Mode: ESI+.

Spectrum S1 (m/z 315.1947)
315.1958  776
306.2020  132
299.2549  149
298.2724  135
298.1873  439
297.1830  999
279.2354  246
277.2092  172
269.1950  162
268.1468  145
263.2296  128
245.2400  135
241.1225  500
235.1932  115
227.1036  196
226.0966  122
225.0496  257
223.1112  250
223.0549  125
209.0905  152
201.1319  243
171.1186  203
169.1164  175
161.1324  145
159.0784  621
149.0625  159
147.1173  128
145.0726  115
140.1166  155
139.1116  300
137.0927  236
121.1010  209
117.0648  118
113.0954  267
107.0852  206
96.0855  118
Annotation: C20H27O3+; most likely C20H26O3 as [M+H]+. No structure assigned. Much of the strong signal is not assigned to this ion. tR 260 s.

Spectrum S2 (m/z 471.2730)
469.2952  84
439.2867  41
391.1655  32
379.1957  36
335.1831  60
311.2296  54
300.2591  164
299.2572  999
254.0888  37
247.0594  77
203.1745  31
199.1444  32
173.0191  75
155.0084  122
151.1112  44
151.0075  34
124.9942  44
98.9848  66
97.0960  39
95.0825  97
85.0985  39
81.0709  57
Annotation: Tentatively the lipid LPG 15:0 (C21H43O9P, [M+H]+). This scan alone may not settle the call. Confidence 0.64. tR 263 s.
Peaks: m/z 151.1112 C10H15O+; m/z 299.2572 C18H35O3+ loss of C3H9O6P; m/z 335.1831 C19H27O5+ loss of C2H17O4P

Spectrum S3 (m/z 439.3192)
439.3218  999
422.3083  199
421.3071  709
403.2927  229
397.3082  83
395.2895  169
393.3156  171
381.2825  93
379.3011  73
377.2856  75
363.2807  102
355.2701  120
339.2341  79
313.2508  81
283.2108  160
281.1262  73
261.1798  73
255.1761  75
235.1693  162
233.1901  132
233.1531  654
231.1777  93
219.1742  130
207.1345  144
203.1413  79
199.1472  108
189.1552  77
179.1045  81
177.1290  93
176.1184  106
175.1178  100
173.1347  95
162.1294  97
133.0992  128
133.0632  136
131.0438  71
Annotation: Precursor loses H2O to 421.3071, C2H2O to 397.3082. Formula: undetermined. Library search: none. tR 278 s.

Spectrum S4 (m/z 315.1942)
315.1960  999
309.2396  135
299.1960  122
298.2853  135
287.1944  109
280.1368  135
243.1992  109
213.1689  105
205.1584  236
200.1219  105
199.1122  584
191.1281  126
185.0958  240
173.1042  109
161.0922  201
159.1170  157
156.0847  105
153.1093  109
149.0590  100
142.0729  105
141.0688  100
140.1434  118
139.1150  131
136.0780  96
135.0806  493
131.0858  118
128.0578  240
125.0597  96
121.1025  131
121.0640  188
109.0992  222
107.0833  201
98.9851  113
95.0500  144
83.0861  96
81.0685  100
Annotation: Low-mass fragments fit 141.0688 C11H9+, 140.1434 C9H18N+, 135.0806 C9H11O+, 125.0597 C7H9O2+. Formula: undetermined. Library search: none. tR 316 s.

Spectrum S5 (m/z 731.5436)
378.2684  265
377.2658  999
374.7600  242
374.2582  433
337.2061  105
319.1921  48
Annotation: Likely the lipid MG 18:2 (C21H38O4, [2M+Na]+). Another ion of the same compound would help confirm this. Confidence 0.77. tR 359 s.
Peaks: m/z 374.2582 C27H34O+•

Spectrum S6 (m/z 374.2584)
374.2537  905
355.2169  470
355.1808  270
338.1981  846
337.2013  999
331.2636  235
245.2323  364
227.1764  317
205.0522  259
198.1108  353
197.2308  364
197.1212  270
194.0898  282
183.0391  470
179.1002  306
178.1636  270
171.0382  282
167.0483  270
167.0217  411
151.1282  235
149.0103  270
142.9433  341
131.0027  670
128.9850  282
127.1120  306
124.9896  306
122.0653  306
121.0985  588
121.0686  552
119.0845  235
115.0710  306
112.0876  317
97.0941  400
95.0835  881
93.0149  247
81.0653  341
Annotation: Low-mass fragments fit 127.1120 C8H15O+, 119.0845 C9H11+. Formula: undetermined. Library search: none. tR 361 s.

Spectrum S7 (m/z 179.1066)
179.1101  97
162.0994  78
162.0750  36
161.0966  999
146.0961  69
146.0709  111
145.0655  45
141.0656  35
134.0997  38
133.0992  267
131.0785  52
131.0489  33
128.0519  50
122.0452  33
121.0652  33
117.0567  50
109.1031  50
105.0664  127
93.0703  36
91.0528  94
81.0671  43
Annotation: The ion is C11H15O2+. This scan alone may not settle the call. tR 371 s.

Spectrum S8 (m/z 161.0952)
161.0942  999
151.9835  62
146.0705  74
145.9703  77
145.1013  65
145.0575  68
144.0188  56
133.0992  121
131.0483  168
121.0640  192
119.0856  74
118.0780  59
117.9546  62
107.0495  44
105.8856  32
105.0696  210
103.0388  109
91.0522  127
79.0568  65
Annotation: Ion formula probably C11H13O+. This scan alone may not settle the call. tR 379 s.

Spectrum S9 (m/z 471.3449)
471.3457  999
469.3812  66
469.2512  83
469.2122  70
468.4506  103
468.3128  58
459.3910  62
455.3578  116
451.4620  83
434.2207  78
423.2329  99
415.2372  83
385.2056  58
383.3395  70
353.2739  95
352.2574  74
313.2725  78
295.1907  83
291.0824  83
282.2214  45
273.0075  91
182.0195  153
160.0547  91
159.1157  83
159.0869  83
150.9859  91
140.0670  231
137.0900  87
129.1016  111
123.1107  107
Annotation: Low-mass fragments fit 159.1157 C12H15+, 129.1016 C6H13N2O+. Formula: undetermined. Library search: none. tR 380 s.

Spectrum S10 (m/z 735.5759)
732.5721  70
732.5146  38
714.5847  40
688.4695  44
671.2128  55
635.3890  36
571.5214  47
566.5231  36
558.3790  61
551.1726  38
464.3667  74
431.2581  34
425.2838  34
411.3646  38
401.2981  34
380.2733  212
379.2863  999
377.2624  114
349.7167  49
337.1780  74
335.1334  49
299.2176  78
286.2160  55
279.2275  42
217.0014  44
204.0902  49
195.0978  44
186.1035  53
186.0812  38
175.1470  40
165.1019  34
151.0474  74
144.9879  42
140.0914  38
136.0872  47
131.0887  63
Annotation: The ion is C42H80NaO8+. This scan alone may not settle the call. tR 386 s.

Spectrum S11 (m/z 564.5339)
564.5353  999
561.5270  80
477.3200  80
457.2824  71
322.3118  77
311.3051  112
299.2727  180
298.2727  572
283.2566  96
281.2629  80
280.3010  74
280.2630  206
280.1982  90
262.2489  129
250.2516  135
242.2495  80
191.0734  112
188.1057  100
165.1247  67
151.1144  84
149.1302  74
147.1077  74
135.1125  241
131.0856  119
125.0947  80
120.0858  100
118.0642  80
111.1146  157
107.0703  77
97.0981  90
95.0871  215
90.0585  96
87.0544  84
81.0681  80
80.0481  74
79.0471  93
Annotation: Ion formula probably C36H70NO3+. tR 461 s.

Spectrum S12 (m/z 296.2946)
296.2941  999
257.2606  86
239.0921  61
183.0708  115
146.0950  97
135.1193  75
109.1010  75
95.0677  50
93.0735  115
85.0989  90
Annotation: Ion formula probably C19H38NO+. tR 462 s.

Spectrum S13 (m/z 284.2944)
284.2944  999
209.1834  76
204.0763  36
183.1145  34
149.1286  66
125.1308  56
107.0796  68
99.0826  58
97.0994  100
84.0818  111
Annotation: The ion is C18H38NO+. tR 472 s.

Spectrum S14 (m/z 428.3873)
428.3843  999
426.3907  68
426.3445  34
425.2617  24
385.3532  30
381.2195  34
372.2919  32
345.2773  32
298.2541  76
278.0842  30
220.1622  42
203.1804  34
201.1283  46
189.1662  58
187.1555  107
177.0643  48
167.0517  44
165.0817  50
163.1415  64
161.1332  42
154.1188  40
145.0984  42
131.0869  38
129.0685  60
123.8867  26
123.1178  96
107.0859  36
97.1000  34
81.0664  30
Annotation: Low-mass fragments fit 129.0685 C10H9+, 97.1000 C7H13+. Formula: undetermined. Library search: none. tR 543 s.

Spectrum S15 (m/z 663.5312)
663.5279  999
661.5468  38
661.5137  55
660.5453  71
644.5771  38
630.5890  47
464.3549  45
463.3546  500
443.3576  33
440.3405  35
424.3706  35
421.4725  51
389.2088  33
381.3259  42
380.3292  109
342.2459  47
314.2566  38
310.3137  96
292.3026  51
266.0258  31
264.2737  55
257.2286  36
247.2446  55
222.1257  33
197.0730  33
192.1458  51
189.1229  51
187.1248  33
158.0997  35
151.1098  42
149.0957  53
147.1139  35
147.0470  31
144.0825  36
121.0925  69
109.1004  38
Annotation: Ion formula probably C42H72NaO4+. tR 588 s.

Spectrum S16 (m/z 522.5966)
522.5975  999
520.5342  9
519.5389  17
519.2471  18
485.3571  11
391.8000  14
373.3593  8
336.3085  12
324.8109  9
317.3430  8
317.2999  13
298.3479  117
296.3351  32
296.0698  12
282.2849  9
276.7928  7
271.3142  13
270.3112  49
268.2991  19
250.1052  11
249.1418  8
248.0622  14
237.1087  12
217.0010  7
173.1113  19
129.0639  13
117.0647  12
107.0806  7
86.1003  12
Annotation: The ion is C36H76N+. tR 598 s.

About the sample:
Organism: Homo sapiens
Acquired on: maXis
Study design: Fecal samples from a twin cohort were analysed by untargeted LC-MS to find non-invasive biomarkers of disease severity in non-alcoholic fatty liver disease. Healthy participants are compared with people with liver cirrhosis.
Clinical group: healthy
Extract: methanol-water (1:1)
Method: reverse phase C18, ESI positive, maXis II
Material: feces
Data set: twin study
